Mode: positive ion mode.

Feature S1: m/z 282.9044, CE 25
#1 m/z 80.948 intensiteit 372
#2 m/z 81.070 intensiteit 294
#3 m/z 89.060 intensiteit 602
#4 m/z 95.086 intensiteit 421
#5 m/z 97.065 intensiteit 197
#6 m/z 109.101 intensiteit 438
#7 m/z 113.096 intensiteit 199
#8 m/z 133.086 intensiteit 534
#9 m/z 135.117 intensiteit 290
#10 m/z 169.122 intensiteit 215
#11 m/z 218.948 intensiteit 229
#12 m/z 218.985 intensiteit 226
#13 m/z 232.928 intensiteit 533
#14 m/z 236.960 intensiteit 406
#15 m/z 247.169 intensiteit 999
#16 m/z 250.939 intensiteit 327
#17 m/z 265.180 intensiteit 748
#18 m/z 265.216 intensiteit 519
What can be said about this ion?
By mass alone: 81.070 C6H9+. No formula scored well. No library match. The spectrum may be mixed. Observed at 1345 s.

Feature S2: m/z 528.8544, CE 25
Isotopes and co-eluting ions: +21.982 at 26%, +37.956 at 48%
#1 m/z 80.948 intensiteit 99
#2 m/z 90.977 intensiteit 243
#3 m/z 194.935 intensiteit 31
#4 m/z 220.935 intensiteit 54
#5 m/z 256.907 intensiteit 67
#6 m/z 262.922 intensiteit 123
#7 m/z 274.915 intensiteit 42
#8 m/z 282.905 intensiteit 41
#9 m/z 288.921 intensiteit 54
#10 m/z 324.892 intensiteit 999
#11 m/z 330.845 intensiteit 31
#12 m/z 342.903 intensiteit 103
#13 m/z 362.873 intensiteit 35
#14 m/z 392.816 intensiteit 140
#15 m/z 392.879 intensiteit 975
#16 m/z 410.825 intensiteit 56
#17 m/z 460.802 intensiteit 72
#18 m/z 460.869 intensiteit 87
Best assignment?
Reads as inorganic or metal-containing ion. Observed at 1354 s.

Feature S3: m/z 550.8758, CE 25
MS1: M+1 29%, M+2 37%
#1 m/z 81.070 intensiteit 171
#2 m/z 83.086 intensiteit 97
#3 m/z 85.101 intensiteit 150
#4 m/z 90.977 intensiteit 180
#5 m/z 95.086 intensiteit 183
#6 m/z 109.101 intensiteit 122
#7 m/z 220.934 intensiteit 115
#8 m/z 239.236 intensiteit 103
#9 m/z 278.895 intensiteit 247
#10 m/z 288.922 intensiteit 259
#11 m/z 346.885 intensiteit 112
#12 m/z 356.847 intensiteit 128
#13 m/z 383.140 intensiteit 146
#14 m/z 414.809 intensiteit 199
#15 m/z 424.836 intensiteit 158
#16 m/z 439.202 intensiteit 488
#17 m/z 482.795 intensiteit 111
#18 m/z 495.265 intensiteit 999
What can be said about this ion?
By mass alone: 109.101 C8H13+, 95.086 C7H11+, 85.101 C6H13+, 83.086 C6H11+, 81.070 C6H9+. No formula scored well. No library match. Observed at 1313 s.

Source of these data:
Species: Homo sapiens
Acquired on: ABI Sciex 6600 TripleTOF
Genotype: circLARP2 knockout
Strain: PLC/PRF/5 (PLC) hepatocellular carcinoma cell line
Material: Cultured cells
Sample: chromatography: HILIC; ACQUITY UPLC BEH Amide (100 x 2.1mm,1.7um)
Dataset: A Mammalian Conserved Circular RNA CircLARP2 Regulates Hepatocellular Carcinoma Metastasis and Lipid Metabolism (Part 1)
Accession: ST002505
